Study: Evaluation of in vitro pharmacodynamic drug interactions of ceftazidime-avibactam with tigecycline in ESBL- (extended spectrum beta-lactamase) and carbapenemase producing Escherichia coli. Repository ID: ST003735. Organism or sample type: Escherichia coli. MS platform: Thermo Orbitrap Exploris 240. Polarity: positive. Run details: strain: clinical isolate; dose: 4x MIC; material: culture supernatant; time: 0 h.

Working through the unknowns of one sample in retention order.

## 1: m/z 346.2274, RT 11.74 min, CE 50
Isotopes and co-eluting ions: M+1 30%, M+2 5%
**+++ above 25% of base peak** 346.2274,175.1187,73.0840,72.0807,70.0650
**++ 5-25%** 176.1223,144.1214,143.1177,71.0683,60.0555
Likely formula C14H28N6O4 ([M+H]+, ion C14H29N6O4+). The selected precursor is its M+1 isotope peak. Confidence 0.89.

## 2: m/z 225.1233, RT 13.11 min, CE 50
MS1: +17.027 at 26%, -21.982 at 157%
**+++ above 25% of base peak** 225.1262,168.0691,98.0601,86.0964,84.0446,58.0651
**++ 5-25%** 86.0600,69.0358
Small ions: 98.0601 C5H8NO+, 86.0964 C5H12N+, 86.0600 C4H8NO+, 84.0446 C4H6NO+, 58.0651 C3H8N+. No confident formula. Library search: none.

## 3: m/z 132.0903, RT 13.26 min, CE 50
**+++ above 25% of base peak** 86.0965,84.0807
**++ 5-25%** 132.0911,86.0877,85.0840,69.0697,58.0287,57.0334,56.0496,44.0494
Small ions: 86.0965 C5H12N+, 84.0807 C5H10N+, 69.0697 C5H9+, 58.0287 C2H4NO+, 57.0334 C3H5O+, 56.0496 C3H6N+. No confident formula. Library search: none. The spectrum may be mixed.

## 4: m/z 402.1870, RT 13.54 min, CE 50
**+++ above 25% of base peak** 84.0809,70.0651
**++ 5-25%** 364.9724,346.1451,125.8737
Small ions: 84.0809 C5H10N+, 70.0651 C4H8N+. Candidate ion formulas, none certain: C17H28N3O8+ 0.23. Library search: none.

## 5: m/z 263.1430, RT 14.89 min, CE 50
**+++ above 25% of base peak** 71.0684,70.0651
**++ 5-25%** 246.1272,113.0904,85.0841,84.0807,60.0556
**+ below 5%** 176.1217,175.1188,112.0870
Likely formula C10H19N3O5 ([M+H]+, ion C10H20N3O5+). The selected precursor is its M+1 isotope peak. Confidence 0.75. The spectrum may be mixed.

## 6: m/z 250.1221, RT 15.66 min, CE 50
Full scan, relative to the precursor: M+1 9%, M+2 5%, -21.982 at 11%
**+++ above 25% of base peak** 84.0807 [C5H10N+]
**+ below 5%** 129.1023,56.0495
Tentatively lysylcysteine, NCCCCC(N)C(=O)NC(CS)C(=O)O or a related isomer (C9H19N3O3S, [M+H]+). Confidence 0.69.
Structure candidates for C9H19N3O3S [M+H]+, most likely first: 0.69 lysylcysteine, NCCCCC(N)C(=O)NC(CS)C(=O)O; 0.31 not listed

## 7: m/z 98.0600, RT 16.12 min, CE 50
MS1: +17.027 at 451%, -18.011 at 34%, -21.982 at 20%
**+++ above 25% of base peak** 98.0602 [C5H8NO+ precursor],70.0651 [C4H8N+ (CO lost)]
**++ 5-25%** 77.0018,64.0886,55.0541 [C4H7+ (HNCO lost)],44.9844
Composition C5H8NO+; not identified further. Confidence 1.00.
Structure candidates for C5H9NO2 [M+H-H2O]+, most likely first: 0.30 Proline, O=C(O)C1CCCN1; 0.70 not listed

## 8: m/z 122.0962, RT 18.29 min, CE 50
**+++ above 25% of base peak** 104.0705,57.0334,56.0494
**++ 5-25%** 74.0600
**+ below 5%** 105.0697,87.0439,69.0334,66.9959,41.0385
Composition C8H12N+; not identified further. The spectrum may be mixed.

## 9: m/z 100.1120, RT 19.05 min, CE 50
**+++ above 25% of base peak** 100.1120 [C6H14N+ precursor],56.0494 [C3H6N+ (C3H8 lost)],55.0541 [C4H7+ (C2H7N lost)]
**++ 5-25%** 82.0652,72.0807 [C4H10N+ (C2H4 lost)],72.0438,44.0495 [C2H6N+ (C4H8 lost)]
Likely formula C6H13N ([M+H]+, ion C6H14N+). Confidence 0.88. The spectrum may be mixed.
Structure candidates for C6H13N [M+H]+, most likely first: 0.05 Cyclohexylamine, NC1CCCCC1; 0.05 4-Methylpiperidine, CC1CCNCC1; 0.04 Hexamethyleneimine, C1CCCNCC1; 0.86 not listed

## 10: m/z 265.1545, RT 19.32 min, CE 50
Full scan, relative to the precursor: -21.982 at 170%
**+++ above 25% of base peak** 228.4260,120.0806 [C8H10N+],72.0808 [C4H10N+]
**++ 5-25%** 214.1127,168.6470,126.2838,108.3282,94.4901,77.7105,59.6767
Tentative composition C14H21N2O3+. Confidence 0.89.
Structure candidates for C14H20N2O3 [M+H]+, most likely first: 0.29 Valylphenylalanine, CC(C)C(N)C(=O)NC(Cc1ccccc1)C(=O)O; 0.09 Phenylalanylvaline, CC(C)C(NC(=O)C(N)Cc1ccccc1)C(=O)O; 0.62 not listed

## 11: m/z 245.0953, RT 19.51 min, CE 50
**+++ above 25% of base peak** 86.0963 [C5H12N+]
**++ 5-25%** 181.0970 [C9H13N2O2+ (CH4OS lost)],120.0810 [C8H10N+],98.0600 [C5H8NO+],70.0649 [C4H8N+],69.0698 [C5H9+]
**+ below 5%** 127.8563,125.0711,98.0967
Likely formula C10H16N2O3S ([M+H]+, ion C10H17N2O3S+). Confidence 0.74. The spectrum may be mixed.
Structure candidates for C10H16N2O3S [M+H]+, most likely first: 0.15 Cyclo(L-Pro-OMet), C[S+]([O-])CCC1NC(=O)C2CCCN2C1=O; 0.85 not listed
